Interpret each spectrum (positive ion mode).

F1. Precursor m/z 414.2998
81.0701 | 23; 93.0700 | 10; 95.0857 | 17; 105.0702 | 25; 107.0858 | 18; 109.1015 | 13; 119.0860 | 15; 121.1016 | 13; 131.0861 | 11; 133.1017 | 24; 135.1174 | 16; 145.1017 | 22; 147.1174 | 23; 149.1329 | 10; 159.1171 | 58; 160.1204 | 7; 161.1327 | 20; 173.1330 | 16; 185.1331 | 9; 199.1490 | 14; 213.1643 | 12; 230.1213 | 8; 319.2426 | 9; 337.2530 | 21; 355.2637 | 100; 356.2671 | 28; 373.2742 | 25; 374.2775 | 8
[M+H-2H2O]+ of C26H43NO5; a weak lead is Glycoursodeoxycholic acid, CC(CCC(=O)NCC(=O)O)C1CCC2C3C(O)CC4CC(O)CCC4(C)C3CCC12C or something close to it. Class: Steroids and steroid derivatives. Confidence 0.69. RT 4.0 min.
Annotated peaks: 373.2742: C24H37O3+ (loss of C2H3N) | 355.2637: C24H35O2+ (loss of C2H5NO) | 337.2530: C24H33O+ (loss of C2H7NO2) | 319.2426: C24H31+ (loss of C2H9NO3) | 213.1643: C16H21+ | 199.1490: C15H19+ | 185.1331: C14H17+ | 173.1330: C13H17+ | 161.1327: C12H17+ | 159.1171: C12H15+ | 149.1329: C11H17+ | 147.1174: C11H15+ | 145.1017: C11H13+ | 135.1174: C10H15+ | 133.1017: C10H13+ | 131.0861: C10H11+ | 121.1016: C9H13+ | 119.0860: C9H11+ | 109.1015: C8H13+ | 107.0858: C8H11+ | 105.0702: C8H9+ | 95.0857: C7H11+ | 93.0700: C7H9+ | 81.0701: C6H9+
Candidates, with the chance of each: Glycoursodeoxycholic acid, CC(CCC(=O)NCC(=O)O)C1CCC2C3C(O)CC4CC(O)CCC4(C)C3CCC12C as [M+H-2H2O]+ (20%) | Glycohyodeoxycholic acid, CC(CCC(=O)NCC(=O)O)C1CCC2C3CC(O)C4CC(O)CCC4(C)C3CCC12C as [M+H-2H2O]+ (8%) | CC(CCC(=O)O)C1CCC2C3C(O)CC4CC(OC(=O)CN)CCC4(C)C3CCC12C as [M+H-2H2O]+ (7%) | CC(CCC(=O)NCC(=O)O)C1CCC2C3CC=C4CC(O)CCC4(C)C3CCC12C as [M+H-H2O]+ (4%) | not listed (61%)

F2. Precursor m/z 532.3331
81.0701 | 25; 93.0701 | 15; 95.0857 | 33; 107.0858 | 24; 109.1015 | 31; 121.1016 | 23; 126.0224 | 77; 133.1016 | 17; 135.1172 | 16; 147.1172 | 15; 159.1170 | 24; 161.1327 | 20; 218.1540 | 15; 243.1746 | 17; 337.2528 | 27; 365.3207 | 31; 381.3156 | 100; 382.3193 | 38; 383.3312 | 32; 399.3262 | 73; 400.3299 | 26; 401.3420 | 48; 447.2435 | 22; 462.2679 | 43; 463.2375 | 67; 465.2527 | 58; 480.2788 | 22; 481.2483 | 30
Ion formula probably C27H50NO7S+. Class: Steroids and steroid derivatives. A better scan would help confirm this. Confidence 0.70. RT 4.2 min.
Annotated peaks: 480.2788: C26H42NO5S+ (loss of CH8O2) | 462.2679: C26H40NO4S+ (loss of CH10O3) | 447.2435: C22H39O7S+ (loss of C5H11N) | 337.2528: C24H33O+ (loss of C3H17NO6S) | 243.1746: C17H23O+ | 218.1540: C14H20NO+ | 161.1327: C12H17+ | 159.1170: C12H15+ | 147.1172: C11H15+ | 135.1172: C10H15+ | 133.1016: C10H13+ | 121.1016: C9H13+ | 109.1015: C8H13+ | 107.0858: C8H11+ | 95.0857: C7H11+ | 93.0701: C7H9+ | 81.0701: C6H9+

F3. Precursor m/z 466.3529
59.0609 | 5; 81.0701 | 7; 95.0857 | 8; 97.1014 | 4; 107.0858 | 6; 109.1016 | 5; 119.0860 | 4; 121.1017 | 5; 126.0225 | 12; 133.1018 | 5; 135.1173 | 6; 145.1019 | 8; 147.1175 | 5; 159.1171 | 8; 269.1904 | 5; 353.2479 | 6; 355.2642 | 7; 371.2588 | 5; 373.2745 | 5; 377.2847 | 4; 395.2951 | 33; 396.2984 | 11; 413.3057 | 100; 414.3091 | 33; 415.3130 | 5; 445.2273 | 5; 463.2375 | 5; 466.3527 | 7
Likely formula C27H44O5 ([M+NH4]+, ion C27H48NO5+). Class: Steroids and steroid derivatives. Confidence 0.88. RT 4.2 min.
Annotated peaks: 466.3527: C27H48NO5+ (precursor) | 413.3057: C27H41O3+ (loss of 2 H2O + NH3) | 395.2951: C27H39O2+ (loss of H9NO3) | 377.2847: C27H37O+ (loss of H11NO4) | 373.2745: C24H37O3+ (loss of C3H11NO2) | 371.2588: C24H35O3+ (loss of C3H13NO2) | 355.2642: C24H35O2+ (loss of C3H13NO3) | 353.2479: C24H33O2+ (loss of C3H15NO3) | 159.1171: C12H15+ | 147.1175: C11H15+ | 145.1019: C11H13+ | 135.1173: C10H15+ | 133.1018: C10H13+ | 121.1017: C9H13+ | 119.0860: C9H11+ | 109.1016: C8H13+ | 107.0858: C8H11+ | 97.1014: C7H13+ | 95.0857: C7H11+ | 81.0701: C6H9+
Candidates for C27H44O5 [M+NH4]+, with the chance of each: 7beta,12alpha-Dihydroxy-3-oxo-5beta-cholestan-26-oic acid, CC(CCCC(C)C1CCC2C3C(O)CC4CC(=O)CCC4(C)C3CC(O)C12C)C(=O)O (22%) | CC(CCC(O)C(C)C(=O)O)C1CCC2C3C(O)C=C4CC(O)CCC4(C)C3CCC12C (4%) | C=CCC1C(O)C2C(CC(O)C3(C)C(C(C)CCC(=O)O)CCC23)C2(C)CCC(O)CC12 (4%) | not listed (70%)

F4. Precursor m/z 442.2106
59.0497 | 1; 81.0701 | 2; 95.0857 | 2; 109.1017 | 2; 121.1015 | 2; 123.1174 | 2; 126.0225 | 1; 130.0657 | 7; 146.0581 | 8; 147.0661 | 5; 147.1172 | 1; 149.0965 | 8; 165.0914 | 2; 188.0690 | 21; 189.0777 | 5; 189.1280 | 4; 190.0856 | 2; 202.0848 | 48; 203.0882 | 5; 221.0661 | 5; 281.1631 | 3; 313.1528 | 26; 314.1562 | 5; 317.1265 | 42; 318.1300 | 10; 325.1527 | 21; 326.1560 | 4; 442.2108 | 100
Likely formula C25H29N3O3 ([M+Na]+, ion C25H29N3NaO3+). Confidence 0.78. RT 4.1 min.
Annotated peaks: 442.2108: C25H29N3NaO3+ (precursor) | 325.1527: C17H22N2NaO3+ (loss of C8H7N) | 317.1265: C18H18N2NaO2+ (loss of C7H11NO) | 313.1528: C16H22N2NaO3+ (loss of C9H7N) | 281.1631: C16H22N2NaO+ (loss of C9H7NO2) | 202.0848: C10H13NNaO2+ | 189.1280: C13H17O+ | 188.0690: C9H11NNaO2+ | 149.0965: C10H13O+ | 146.0581: C7H9NNaO+ | 130.0657: C9H8N+ | 109.1017: C8H13+ | 95.0857: C7H11+ | 81.0701: C6H9+

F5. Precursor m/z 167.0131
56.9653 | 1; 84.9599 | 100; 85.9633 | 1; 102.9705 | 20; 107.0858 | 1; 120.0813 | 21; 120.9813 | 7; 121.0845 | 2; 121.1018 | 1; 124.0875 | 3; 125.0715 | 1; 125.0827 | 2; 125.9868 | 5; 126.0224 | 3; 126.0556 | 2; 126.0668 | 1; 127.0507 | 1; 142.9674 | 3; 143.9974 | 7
Reads as calcium adduct ion (CaC5H7N2O2+). A better scan would help confirm this. Confidence 0.84. RT 4.0 min.

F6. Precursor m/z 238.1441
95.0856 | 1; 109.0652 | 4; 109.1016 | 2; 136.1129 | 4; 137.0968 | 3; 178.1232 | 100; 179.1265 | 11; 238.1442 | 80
Likely formula C13H19NO3 ([M+H]+, ion C13H20NO3+). Confidence 0.77. RT 4.1 min.
Annotated peaks: 238.1442: C13H20NO3+ (precursor) | 178.1232: C11H16NO+ (loss of C2H4O2) | 136.1129: C9H14N+ (loss of C4H6O3)

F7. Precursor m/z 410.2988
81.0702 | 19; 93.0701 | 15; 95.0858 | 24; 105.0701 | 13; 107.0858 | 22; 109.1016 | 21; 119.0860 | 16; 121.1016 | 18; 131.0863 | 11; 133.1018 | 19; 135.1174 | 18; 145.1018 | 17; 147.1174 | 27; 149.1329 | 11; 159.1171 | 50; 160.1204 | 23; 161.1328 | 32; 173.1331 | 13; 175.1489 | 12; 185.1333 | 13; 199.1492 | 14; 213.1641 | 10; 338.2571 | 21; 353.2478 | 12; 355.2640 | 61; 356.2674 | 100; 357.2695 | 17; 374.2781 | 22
Ion formula probably C24H41O5+. The selected precursor is its M+1 isotope peak. Confidence 0.85. RT 4.1 min.

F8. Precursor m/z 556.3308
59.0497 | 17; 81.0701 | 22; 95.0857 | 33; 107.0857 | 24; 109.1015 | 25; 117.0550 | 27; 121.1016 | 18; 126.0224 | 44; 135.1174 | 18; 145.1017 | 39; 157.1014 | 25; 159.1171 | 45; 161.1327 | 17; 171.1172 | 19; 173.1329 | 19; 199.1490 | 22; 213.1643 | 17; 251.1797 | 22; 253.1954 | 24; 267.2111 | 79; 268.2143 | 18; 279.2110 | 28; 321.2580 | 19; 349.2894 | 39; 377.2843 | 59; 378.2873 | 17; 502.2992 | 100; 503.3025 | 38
Likely formula C29H49NO7S ([M+H]+, ion C29H50NO7S+). Confidence 0.86. RT 4.0 min.
Annotated peaks: 502.2992: C29H44NO4S+ (loss of 3 H2O) | 377.2843: C27H37O+ (loss of C2H13NO6S) | 349.2894: C26H37+ | 279.2110: C21H27+ | 267.2111: C20H27+ | 253.1954: C19H25+ | 251.1797: C19H23+ | 213.1643: C16H21+ | 199.1490: C15H19+ | 173.1329: C13H17+ | 171.1172: C13H15+ | 161.1327: C12H17+ | 159.1171: C12H15+ | 157.1014: C12H13+ | 145.1017: C11H13+ | 135.1174: C10H15+ | 126.0224: C2H8NO3S+ | 121.1016: C9H13+ | 117.0550: C5H9O3+ | 109.1015: C8H13+ | 107.0857: C8H11+ | 95.0857: C7H11+ | 81.0701: C6H9+ | 59.0497: C3H7O+

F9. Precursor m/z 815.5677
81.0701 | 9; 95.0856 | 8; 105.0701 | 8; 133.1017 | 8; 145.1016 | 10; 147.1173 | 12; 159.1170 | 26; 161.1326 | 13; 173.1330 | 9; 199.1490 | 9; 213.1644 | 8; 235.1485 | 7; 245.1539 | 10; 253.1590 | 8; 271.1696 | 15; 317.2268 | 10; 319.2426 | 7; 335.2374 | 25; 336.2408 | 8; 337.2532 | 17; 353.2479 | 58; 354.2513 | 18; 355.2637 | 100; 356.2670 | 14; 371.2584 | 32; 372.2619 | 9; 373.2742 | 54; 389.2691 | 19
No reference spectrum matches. Formula: undetermined. Small ions: 173.1330 C13H17+, 161.1326 C12H17+, 159.1170 C12H15+, 147.1173 C11H15+, 145.1016 C11H13+, 133.1017 C10H13+, 105.0701 C8H9+, 95.0856 C7H11+, 81.0701 C6H9+. RT 4.0 min.

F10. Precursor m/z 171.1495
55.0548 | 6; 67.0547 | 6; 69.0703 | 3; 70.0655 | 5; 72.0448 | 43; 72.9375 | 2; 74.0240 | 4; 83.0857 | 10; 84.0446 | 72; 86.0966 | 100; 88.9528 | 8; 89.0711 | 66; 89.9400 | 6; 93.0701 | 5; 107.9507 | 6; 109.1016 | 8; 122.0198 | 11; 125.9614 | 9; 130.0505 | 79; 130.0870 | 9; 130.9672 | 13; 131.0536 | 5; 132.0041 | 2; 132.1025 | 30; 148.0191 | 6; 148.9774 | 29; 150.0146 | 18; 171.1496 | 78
Likely formula C9H18N2O ([M+H]+, ion C9H19N2O+). A better scan would help confirm this. Confidence 0.84. RT 4.0 min.
Annotated peaks: 171.1496: C9H19N2O+ (precursor) | 109.1016: C8H13+ (loss of CH6N2O) | 93.0701: C7H9+ (loss of C2H10N2O) | 89.0711: C3H9N2O+ (loss of C6H10) | 86.0966: C5H12N+ (loss of C4H7NO) | 84.0446: C4H6NO+ (loss of C5H13N) | 83.0857: C6H11+ (loss of C3H8N2O) | 72.0448: C3H6NO+ (loss of C6H13N) | 70.0655: C4H8N+ (loss of C5H11NO) | 67.0547: C5H7+ (loss of C4H12N2O) | 55.0548: C4H7+ (loss of C5H12N2O)

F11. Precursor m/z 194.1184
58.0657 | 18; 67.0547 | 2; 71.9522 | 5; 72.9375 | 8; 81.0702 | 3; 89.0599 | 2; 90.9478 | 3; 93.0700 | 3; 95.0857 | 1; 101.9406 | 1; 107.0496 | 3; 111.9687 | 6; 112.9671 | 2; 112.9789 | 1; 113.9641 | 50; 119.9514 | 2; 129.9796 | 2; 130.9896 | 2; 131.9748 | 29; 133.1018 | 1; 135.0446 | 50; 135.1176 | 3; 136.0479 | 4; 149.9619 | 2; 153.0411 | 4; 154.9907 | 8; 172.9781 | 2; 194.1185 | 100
[M]+ of C11H16NO2; best candidate, uncertain: (4-carboxyphenyl)methyl-trimethylazanium, C[N+](C)(C)Cc1ccc(C(=O)O)cc1. RT 4.1 min.

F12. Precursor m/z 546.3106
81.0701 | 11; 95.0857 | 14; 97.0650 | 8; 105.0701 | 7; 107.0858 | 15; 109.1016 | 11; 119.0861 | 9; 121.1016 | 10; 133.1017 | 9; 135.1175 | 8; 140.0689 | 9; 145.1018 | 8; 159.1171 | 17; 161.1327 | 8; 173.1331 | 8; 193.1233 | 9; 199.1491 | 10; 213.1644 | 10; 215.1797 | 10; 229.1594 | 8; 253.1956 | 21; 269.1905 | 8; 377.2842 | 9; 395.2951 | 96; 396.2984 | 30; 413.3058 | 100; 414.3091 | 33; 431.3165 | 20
Ion formula probably C27H48NO8S+. RT 4.1 min.

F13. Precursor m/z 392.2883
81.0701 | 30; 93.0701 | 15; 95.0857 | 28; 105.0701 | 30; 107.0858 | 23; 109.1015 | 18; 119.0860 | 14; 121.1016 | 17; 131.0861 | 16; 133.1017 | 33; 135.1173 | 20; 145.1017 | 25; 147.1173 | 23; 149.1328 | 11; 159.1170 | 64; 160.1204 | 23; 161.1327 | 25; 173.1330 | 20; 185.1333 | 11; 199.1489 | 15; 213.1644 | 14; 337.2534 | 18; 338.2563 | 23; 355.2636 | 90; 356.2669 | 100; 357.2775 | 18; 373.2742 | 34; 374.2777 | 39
Likely formula C24H38O4 ([M+H]+, ion C24H39O4+). Class: Steroids and steroid derivatives. The selected precursor is its M+1 isotope peak. Confidence 0.76. RT 4.2 min.

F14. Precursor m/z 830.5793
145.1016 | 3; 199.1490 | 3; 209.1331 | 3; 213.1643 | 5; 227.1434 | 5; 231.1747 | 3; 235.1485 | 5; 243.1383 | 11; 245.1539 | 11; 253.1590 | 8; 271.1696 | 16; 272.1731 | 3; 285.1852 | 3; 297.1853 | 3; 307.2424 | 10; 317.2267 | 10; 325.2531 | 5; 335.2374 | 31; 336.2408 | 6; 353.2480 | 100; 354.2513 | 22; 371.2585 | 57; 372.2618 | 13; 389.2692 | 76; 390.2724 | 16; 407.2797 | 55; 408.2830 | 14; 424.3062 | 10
Likely 3-Dehydrocholic acid, CC(CCC(=O)O)C1CCC2C3C(O)CC4CC(=O)CCC4(C)C3CC(O)C12C or a close isomer (C24H38O5, [2M+NH4]+). This ion alone may not settle the call. Confidence 0.77. RT 4.0 min.
Annotated peaks: 424.3062: C24H42NO5+ | 407.2797: C24H39O5+ | 389.2692: C24H37O4+ | 371.2585: C24H35O3+ | 353.2480: C24H33O2+ | 335.2374: C24H31O+ | 325.2531: C23H33O+ | 317.2267: C24H29+ | 307.2424: C23H31+ | 271.1696: C18H23O2+ | 253.1590: C18H21O+ | 245.1539: C16H21O2+ | 243.1383: C16H19O2+ | 235.1485: C18H19+ | 227.1434: C16H19O+ | 213.1643: C16H21+

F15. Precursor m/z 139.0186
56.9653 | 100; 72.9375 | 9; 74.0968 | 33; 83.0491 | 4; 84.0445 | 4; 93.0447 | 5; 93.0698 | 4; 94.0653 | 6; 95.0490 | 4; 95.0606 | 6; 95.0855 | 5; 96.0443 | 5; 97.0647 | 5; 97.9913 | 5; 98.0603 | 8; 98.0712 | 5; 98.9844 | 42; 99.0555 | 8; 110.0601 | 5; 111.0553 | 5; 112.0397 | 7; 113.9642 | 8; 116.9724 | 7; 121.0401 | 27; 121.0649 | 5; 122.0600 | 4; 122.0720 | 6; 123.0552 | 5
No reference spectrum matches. Formula: undetermined. Small ions: 93.0447 C5H5N2+. RT 4.1 min.

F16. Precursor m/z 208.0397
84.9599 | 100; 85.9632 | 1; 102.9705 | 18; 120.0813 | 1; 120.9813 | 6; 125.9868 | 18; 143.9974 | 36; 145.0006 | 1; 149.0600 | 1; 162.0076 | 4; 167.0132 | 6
Reads as calcium adduct ion (CaC7H10N3O2+). Confidence 0.80. RT 4.1 min.

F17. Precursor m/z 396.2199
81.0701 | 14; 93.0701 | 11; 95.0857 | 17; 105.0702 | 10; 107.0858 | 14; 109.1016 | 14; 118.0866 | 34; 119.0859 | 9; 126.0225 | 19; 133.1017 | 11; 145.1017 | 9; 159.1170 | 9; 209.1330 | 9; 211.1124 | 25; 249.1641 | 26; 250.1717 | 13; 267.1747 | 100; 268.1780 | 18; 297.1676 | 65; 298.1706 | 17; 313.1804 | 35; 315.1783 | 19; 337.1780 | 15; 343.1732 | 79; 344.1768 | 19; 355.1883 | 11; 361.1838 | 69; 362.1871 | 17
Ion formula probably C21H34NO4S+. Confidence 0.53. RT 4.0 min.
Annotated peaks: 361.1838: C21H29O3S+ (loss of H2O + NH3) | 343.1732: C21H27O2S+ (loss of 2 H2O + NH3) | 315.1783: C20H27OS+ (loss of CH7NO3) | 313.1804: C20H25O3+ (loss of CH9NOS) | 297.1676: C20H25S+ (loss of CH9NO4) | 267.1747: C19H23O+ (loss of C2H11NO3S) | 250.1717: C19H22+• | 249.1641: C19H21+ (loss of C2H13NO4S) | 211.1124: C15H15O+ (loss of C6H19NO3S) | 209.1330: C16H17+ (loss of C5H17NO4S) | 159.1170: C12H15+ | 145.1017: C11H13+ | 133.1017: C10H13+ | 119.0859: C9H11+ | 109.1016: C8H13+ | 107.0858: C8H11+ | 105.0702: C8H9+ | 95.0857: C7H11+ | 93.0701: C7H9+ | 81.0701: C6H9+

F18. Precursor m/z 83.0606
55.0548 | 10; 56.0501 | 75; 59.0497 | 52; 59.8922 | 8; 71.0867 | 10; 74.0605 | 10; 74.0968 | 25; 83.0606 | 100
[M+H]+ of C4H6N2; best candidate, uncertain: Fomepizole, Cc1cn[nH]c1. RT 4.0 min.

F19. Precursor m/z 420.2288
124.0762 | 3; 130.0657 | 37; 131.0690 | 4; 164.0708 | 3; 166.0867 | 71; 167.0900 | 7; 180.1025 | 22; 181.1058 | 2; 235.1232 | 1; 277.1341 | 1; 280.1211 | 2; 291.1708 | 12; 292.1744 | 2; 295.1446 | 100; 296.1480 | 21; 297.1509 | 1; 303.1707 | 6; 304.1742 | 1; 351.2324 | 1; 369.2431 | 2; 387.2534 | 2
Ion formula probably C25H30N3O3+. Confidence 0.61. RT 4.1 min.
Annotated peaks: 303.1707: C17H23N2O3+ (loss of C8H7N) | 295.1446: C18H19N2O2+ (loss of C7H11NO) | 291.1708: C16H23N2O3+ (loss of C9H7N) | 180.1025: C10H14NO2+ | 166.0867: C9H12NO2+ | 130.0657: C9H8N+

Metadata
Sample origin: Mus musculus
MS platform: Q-Exactive
Sample metadata: material: feces
Project: assorted dataset
Accession: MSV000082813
